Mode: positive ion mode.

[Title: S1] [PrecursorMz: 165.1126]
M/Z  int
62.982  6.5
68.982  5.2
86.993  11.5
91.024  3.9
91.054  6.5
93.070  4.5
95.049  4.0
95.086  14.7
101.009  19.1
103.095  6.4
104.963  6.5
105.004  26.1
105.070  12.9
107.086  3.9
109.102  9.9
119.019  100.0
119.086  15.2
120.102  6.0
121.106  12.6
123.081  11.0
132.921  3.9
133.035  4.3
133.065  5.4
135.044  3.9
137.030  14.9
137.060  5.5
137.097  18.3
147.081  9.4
Best ion formula, uncertain: C7H17O4+. The call may need more than this one scan. Some main peaks are unassigned, so the spectrum may be mixed. tR 618 s.

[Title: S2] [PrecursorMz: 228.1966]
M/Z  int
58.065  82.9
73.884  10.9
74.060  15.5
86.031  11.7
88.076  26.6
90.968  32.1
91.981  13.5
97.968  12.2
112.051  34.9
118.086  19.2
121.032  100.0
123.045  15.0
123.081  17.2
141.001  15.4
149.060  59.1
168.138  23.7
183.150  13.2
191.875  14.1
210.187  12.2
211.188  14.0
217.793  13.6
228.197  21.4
Ion C13H26NO2+, likely [M+H]+ of C13H25NO2; structure open. tR 621 s.

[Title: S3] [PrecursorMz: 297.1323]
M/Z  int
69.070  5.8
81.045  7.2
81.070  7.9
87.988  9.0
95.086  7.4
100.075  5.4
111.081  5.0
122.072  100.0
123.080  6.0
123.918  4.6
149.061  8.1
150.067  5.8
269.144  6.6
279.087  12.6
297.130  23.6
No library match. No formula scored well. Small ions: 122.072 C6H8N3+, 111.081 C7H11O+, 95.086 C7H11+, 81.070 C6H9+, 81.045 C4H5N2+, 69.070 C5H9+. tR 623 s.

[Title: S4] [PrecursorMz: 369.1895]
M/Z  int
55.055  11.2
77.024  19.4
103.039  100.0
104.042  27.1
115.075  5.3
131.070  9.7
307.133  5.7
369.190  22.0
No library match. Candidate ion formulas, none certain: C17H30NaO7+ 0.23. Small ions: 103.039 C4H7O3+, 77.024 C2H5O3+, 55.055 C4H7+. tR 624 s.

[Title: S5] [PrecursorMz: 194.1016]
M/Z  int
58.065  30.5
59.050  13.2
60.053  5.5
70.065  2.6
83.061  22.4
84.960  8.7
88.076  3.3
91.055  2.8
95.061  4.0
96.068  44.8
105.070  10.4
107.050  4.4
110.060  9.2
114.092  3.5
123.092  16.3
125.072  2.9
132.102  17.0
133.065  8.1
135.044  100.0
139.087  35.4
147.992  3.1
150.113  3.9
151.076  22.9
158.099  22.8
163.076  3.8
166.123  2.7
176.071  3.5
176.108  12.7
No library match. No formula scored well. Small ions: 132.102 C6H14NO2+, 105.070 C8H9+, 83.061 C4H7N2+, 59.050 C3H7O+, 58.065 C3H8N+. tR 626 s.

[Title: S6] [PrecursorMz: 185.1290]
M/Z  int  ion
69.034  17.8  C4H5O+
69.070  34.1  C5H9+
81.070  38.8  C6H9+
88.022  17.0
88.953  25.5
93.070  38.3  C7H9+
95.086  19.0  C7H11+
97.065  32.3  C6H9O+
97.102  31.0  C7H13+
102.092  27.6  C5H12NO+
103.095  26.2
107.086  50.8  C8H11+
108.961  51.9
109.065  32.1  C7H9O+
111.044  95.3  C6H7O2+
111.081  23.7  C7H11O+
121.101  90.0
123.044  23.6
125.024  92.0
125.060  37.1  C7H9O2+
125.097  46.1  C8H13O+
137.060  29.7
139.112  100.0
149.060  41.8
149.097  27.3
153.055  23.6
167.107  64.4
185.130  36.8  C9H17N2O2+ precursor
Best ion formula, uncertain: C9H17N2O2+. The call may need more than this one scan. tR 629 s.

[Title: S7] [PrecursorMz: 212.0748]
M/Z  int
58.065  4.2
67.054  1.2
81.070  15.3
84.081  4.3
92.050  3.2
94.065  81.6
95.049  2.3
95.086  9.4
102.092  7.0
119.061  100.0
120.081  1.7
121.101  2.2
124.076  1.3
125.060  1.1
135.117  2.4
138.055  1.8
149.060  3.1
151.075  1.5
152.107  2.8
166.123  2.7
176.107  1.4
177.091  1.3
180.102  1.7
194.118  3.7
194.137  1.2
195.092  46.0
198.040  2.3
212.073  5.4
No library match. No formula scored well. Small ions: 95.086 C7H11+, 94.065 C6H8N+, 81.070 C6H9+. tR 630 s.

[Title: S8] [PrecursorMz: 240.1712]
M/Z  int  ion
57.940  2.3
67.891  2.2
70.065  8.9  C4H8N+
89.060  3.0
138.091  2.4
144.081  52.6  C10H10N+
145.085  100.0
148.074  2.6
149.060  3.9
151.076  6.8  C9H11O2+
154.050  3.4
158.153  3.0
163.076  2.8
164.005  18.1
167.155  6.6  C10H19N2+
176.071  5.6
180.066  2.4
180.101  2.3
191.071  3.1
194.156  2.6
195.150  2.1
196.883  2.1
197.086  2.2
207.996  2.6
208.098  3.0
208.133  10.5
222.113  4.2
223.190  2.5
Best ion formula, uncertain: C12H22N3O2+. The call may need more than this one scan. tR 635 s.

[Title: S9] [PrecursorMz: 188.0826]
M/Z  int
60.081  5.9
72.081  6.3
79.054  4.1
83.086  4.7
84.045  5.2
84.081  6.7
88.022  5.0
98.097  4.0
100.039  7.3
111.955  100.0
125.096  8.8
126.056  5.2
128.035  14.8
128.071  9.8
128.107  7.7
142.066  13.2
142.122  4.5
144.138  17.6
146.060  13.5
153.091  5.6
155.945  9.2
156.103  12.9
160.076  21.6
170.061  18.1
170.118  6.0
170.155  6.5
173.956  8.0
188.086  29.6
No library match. No formula scored well. Small ions: 142.066 C10H8N+, 128.107 C7H14NO+, 125.096 C8H13O+, 84.081 C5H10N+, 84.045 C4H6NO+, 72.081 C4H10N+, 60.081 C3H10N+. tR 635 s.

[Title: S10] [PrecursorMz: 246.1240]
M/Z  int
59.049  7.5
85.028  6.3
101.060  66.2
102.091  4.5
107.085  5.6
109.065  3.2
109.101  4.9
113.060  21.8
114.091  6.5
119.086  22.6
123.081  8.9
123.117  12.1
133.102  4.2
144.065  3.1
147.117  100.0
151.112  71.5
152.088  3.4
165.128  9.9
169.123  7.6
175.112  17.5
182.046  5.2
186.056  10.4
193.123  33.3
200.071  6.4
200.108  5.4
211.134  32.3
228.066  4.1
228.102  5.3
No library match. Candidate ion formulas, none certain: C13H16N3O2+ 0.09. Small ions: 169.123 C10H17O2+, 151.112 C10H15O+, 147.117 C11H15+, 123.117 C9H15+, 123.081 C8H11O+, 119.086 C9H11+, 114.091 C6H12NO+, 113.060 C6H9O2+, 107.085 C8H11+, 101.060 C5H9O2+, 85.028 C4H5O2+, 59.049 C3H7O+. tR 639 s.

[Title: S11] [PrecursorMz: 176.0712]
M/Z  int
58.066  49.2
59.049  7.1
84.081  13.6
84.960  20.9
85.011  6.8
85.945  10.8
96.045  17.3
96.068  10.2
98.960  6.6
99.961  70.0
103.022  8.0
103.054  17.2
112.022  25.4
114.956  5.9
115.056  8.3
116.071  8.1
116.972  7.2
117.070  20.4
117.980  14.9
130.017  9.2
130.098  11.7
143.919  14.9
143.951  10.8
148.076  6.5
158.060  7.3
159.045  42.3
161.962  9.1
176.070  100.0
Best ion formula, uncertain: C10H10NO2+. tR 639 s.

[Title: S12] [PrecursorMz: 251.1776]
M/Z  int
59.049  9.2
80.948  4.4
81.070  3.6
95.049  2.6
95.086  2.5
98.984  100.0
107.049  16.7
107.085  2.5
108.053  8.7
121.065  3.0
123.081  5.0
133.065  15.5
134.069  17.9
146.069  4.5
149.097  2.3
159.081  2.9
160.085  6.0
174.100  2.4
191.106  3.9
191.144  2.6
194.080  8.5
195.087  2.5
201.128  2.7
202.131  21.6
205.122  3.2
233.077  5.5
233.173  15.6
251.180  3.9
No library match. No formula scored well. Small ions: 123.081 C8H11O+, 107.049 C7H7O+, 59.049 C3H7O+. tR 644 s.

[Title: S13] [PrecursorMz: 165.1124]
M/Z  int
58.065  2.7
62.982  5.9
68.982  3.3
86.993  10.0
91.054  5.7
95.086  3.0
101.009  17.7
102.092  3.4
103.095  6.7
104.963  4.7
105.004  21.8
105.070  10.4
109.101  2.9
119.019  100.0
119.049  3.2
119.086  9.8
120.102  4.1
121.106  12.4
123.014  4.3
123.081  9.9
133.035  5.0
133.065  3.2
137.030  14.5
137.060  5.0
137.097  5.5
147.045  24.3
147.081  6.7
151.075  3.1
Best ion formula, uncertain: C7H17O4+. The call may need more than this one scan. Some main peaks are unassigned, so the spectrum may be mixed. tR 644 s.

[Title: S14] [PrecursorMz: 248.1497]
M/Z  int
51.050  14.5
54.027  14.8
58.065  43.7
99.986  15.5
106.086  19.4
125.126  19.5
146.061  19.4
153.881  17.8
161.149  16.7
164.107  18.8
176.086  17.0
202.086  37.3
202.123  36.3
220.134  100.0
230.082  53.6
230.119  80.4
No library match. No formula scored well. Small ions: 106.086 C4H12NO2+, 58.065 C3H8N+. tR 646 s.

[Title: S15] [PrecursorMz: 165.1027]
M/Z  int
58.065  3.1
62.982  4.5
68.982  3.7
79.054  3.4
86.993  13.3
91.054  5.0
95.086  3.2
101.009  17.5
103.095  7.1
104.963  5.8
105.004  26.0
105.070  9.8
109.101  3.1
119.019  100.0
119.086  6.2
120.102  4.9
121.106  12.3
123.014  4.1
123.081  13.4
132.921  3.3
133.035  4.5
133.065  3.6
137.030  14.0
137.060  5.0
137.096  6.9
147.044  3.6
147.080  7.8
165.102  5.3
Best ion formula, uncertain: C9H13N2O+. The call may need more than this one scan. Some main peaks are unassigned, so the spectrum may be mixed. tR 650 s.

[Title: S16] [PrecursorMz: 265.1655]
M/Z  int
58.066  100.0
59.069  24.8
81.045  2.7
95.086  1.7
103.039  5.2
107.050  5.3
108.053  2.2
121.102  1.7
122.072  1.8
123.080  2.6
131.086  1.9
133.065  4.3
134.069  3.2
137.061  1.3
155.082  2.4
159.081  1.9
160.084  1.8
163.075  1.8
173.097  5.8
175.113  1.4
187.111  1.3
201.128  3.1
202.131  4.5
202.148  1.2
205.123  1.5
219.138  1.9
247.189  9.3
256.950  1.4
Best ion formula, uncertain: C12H25O6+. A better scan would help confirm this. Some main peaks are unassigned, so the spectrum may be mixed. tR 653 s.

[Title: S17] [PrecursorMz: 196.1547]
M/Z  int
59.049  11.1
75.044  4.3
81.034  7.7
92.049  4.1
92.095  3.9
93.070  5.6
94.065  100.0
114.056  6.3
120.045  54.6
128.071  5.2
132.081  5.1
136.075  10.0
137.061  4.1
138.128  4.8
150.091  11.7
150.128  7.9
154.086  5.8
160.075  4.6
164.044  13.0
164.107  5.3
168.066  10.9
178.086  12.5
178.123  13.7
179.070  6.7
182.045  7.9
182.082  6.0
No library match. No formula scored well. tR 653 s.

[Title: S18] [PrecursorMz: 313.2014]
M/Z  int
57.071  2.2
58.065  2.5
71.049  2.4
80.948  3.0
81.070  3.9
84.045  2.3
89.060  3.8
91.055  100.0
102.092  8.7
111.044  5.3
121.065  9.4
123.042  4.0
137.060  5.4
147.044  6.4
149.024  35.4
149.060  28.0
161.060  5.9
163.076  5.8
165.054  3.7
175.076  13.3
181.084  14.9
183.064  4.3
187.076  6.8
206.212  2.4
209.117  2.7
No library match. No formula scored well. Small ions: 121.065 C8H9O+, 111.044 C6H7O2+, 102.092 C5H12NO+, 91.055 C7H7+. tR 653 s.

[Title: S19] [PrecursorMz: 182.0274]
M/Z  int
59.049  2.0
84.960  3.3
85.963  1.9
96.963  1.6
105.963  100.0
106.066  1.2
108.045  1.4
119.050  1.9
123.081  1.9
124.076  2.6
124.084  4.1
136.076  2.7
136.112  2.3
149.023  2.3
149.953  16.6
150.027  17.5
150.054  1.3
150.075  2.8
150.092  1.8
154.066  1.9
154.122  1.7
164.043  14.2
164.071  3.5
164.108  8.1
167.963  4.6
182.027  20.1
Likely calcium adduct ion: CaC2H12N3O2S+. tR 656 s.

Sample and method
Mass spectrometer: Q Exactive
Preparation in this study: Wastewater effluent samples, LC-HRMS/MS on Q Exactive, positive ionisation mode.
Material: wastewater effluent
Method: positive mode LC-MS/MS Q Exactive
Data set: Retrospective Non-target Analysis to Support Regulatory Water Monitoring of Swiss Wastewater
